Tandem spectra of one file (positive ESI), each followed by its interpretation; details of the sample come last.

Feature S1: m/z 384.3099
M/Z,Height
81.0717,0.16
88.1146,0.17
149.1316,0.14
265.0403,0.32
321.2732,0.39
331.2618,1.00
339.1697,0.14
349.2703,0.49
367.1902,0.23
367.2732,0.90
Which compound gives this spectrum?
Ion formula probably C22H42NO4+. Retention 1.1 min.

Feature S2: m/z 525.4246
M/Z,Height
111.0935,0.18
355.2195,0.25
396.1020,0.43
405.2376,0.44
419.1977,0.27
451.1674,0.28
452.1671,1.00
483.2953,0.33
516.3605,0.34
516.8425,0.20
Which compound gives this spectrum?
Ion formula probably C30H57N2O5+. Another ion of the same compound would help confirm this. Retention 1.1 min.

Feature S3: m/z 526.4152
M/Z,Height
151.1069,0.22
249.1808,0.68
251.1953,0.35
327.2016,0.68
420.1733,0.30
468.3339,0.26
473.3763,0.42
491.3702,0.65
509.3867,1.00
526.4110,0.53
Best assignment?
Fragments with one fitting formula: 151.1069 C5H15N2O3+. Retention 1.1 min.

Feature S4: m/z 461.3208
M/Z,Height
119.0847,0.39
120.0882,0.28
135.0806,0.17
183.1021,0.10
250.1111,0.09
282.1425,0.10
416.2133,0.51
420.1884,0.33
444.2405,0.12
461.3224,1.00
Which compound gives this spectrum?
Fragments with one fitting formula: 135.0806 C9H11O+, 119.0847 C9H11+. Retention 1.1 min.

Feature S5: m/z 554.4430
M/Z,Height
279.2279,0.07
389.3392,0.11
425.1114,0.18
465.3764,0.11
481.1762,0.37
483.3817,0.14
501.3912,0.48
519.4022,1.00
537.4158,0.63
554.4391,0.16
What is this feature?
Precursor loses NH3 to 537.4158. C32H60NO6+; most likely C32H56O6 as [M+NH4]+. No structure assigned. Retention 1.1 min.

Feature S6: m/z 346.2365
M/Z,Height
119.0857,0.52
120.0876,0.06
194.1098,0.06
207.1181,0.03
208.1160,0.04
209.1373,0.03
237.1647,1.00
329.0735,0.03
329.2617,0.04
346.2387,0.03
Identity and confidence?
Fragments with one fitting formula: 119.0857 C9H11+. Formula candidates: C21H32NO3+, score 0.46. Retention 1.2 min.

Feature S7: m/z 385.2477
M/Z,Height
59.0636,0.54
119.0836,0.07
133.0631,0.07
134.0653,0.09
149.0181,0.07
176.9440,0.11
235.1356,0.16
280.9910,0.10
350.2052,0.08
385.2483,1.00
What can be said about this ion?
Ion formula probably C20H37N2O3S+. This scan alone may not settle the call. Retention 1.2 min.

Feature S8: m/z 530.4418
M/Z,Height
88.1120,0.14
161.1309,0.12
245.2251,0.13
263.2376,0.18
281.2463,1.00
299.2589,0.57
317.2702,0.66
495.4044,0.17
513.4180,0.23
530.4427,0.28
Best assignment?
Precursor loses NH3 to 513.4180, H2O + NH3 to 495.4044. C30H60NO6+; most likely C30H56O6 as [M+NH4]+. No structure assigned. Retention 1.2 min.

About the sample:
Species: Homo sapiens
Study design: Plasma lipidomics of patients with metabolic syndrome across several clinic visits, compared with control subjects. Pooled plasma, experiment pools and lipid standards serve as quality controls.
Sample metadata: clinical group: metabolic syndrome; time: visit 3; material: plasma
Title: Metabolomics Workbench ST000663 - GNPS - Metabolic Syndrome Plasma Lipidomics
